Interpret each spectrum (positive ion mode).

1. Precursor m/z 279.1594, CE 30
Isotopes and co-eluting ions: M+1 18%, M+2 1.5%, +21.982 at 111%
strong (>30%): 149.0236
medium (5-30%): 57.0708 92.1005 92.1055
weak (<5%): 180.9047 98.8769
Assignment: Peaks explained: 149.0236 C8H5O3+, 57.0708 C4H9+. [M+H]+ of C16H22O4; a weak lead is Dibutyl phthalate, CCCCOC(=O)c1ccccc1C(=O)OCCCC or something close to it. Likely class: Benzene and substituted derivatives. Confidence 0.66. Eluted at 0.6 min.
Candidates for C16H22O4 [M+H]+, with the chance of each: Dibutyl phthalate, CCCCOC(=O)c1ccccc1C(=O)OCCCC, p=66%; Diisobutyl phthalate, CC(C)COC(=O)c1ccccc1C(=O)OCC(C)C, p=9%; none of these, p=25%

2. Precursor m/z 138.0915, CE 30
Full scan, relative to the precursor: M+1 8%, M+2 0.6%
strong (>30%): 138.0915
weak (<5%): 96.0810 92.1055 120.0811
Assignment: Precursor loses H2O to 120.0811, C2H2O to 96.0810. Assigned ions: 120.0811 C8H10N+, 96.0810 C6H10N+. Likely formula C8H11NO ([M+H]+, ion C8H12NO+). Confidence 0.75. Eluted at 0.6 min.

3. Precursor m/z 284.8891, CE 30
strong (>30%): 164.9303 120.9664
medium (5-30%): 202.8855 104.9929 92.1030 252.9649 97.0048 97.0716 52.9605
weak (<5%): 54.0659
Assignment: Likely inorganic or metal-containing ion. Confidence 0.80. The spectrum may be mixed. Eluted at 0.6 min.

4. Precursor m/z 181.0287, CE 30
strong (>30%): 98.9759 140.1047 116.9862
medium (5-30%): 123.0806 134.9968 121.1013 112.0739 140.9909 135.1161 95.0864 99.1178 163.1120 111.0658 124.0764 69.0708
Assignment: Probably not a sample metabolite as such: calcium adduct ion, CaC6H9N2O2+. Confidence 0.52. The spectrum may be mixed. Eluted at 0.6 min.

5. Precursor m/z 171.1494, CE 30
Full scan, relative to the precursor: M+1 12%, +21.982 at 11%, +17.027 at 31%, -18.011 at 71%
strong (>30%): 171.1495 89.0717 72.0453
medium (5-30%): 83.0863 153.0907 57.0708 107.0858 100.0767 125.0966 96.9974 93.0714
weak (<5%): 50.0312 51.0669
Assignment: Fragment formulas: 107.0858 C8H11+, 100.0767 C5H10NO+, 89.0717 C3H9N2O+, 83.0863 C6H11+, 72.0453 C3H6NO+, 57.0708 C4H9+. [M+H]+ of C9H18N2O; best candidate, uncertain: 3-Cyclohexyl-1,1-dimethylurea, CN(C)C(=O)NC1CCCCC1. Confidence 0.63. Eluted at 0.6 min.
Candidates for C9H18N2O [M+H]+, with the chance of each: 3-Cyclohexyl-1,1-dimethylurea, CN(C)C(=O)NC1CCCCC1, p=63%; none of these, p=37%

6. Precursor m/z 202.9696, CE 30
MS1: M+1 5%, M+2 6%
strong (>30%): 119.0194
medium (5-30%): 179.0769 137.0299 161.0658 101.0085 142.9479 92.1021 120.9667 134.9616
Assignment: Likely inorganic or metal-containing ion. This scan alone may not settle the call. Confidence 0.78. Eluted at 0.6 min.

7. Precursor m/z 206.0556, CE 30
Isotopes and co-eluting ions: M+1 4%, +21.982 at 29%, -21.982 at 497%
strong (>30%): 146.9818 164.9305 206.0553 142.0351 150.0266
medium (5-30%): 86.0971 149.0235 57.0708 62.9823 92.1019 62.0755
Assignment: Precursor loses C3H9N to 146.9818. The ion is C5H14NNaO4P+. This scan alone may not settle the call. Eluted at 0.6 min.

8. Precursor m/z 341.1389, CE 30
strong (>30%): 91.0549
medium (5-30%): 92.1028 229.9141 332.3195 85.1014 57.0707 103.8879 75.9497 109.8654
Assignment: Ion formula probably C20H21O5+. This scan alone may not settle the call. Confidence 0.70. The spectrum may be mixed. Eluted at 0.6 min.

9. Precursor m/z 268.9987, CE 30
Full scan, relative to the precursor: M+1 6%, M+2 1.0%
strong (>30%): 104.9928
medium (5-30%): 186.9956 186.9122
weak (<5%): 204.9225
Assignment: Probably not a sample metabolite as such: salt cluster ion, C6H9O6Na4+. This scan alone may not settle the call. Confidence 0.95. Eluted at 0.7 min.

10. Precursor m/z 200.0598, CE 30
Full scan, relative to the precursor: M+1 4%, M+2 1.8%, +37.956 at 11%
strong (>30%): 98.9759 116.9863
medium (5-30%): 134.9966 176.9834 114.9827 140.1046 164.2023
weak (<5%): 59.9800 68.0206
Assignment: Probably not a sample metabolite as such: calcium adduct ion, CaC7H14NO3+. Confidence 0.78. Eluted at 0.7 min.

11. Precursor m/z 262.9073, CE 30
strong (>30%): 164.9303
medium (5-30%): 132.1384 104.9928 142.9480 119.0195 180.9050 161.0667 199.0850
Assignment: Likely inorganic or metal-containing ion. Confidence 0.80. The spectrum may be mixed. Eluted at 0.7 min.

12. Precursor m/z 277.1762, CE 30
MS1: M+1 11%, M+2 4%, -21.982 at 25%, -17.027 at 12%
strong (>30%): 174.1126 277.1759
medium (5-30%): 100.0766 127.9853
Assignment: Fragment formulas: 174.1126 C8H16NO3+, 100.0766 C5H10NO+. Ion formula probably C12H25N2O5+. Confidence 0.53. Eluted at 0.7 min.

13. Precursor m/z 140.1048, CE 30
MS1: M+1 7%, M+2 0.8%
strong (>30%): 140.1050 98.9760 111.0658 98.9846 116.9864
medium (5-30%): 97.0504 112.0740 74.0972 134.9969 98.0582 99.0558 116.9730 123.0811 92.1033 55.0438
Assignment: Precursor loses C2H4 to 112.0740, C3H6 to 98.0582. Fragments with one fitting formula: 74.0972 C4H12N+. Eluted at 0.7 min.

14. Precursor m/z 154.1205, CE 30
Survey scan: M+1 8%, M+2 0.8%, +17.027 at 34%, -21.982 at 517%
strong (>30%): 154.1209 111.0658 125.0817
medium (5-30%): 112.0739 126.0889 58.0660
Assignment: Precursor loses C2H4 to 126.0889, C3H6 to 112.0739. Fragments: 126.0889 C5H13NNaO+, 112.0739 C4H11NNaO+. Ion formula probably C7H17NNaO+. Confidence 0.73. Eluted at 0.7 min.
Candidates for C7H17NO [M+Na]+, with the chance of each: N,N-diethylpropan-2-amine oxide, CC[N+]([O-])(CC)C(C)C, p=27%; N,N-diethylpropan-1-amine oxide, CCC[N+]([O-])(CC)CC (in silico), p=7%; none of these, p=66%

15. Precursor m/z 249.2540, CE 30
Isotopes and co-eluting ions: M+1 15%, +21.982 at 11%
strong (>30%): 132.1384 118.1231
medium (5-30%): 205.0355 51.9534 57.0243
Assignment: Fragments with one fitting formula: 132.1384 C7H18NO+, 118.1231 C6H16NO+. Eluted at 0.7 min.

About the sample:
Species: Homo sapiens
MS platform: Thermo Q Exactive Orbitrap
Run details: extract: methanol; method: positive ion mode, C18 reversed phase; strain: A375; material: melanoma cells; chromatography: Reversed phase; Phenomenex Kinetex C18 (30 x 2.1mm,1.7 um)
Study: Ranolazine induced metabolic rewiring improves melanoma responses to targeted therapy and immunotherapy - lipidomics
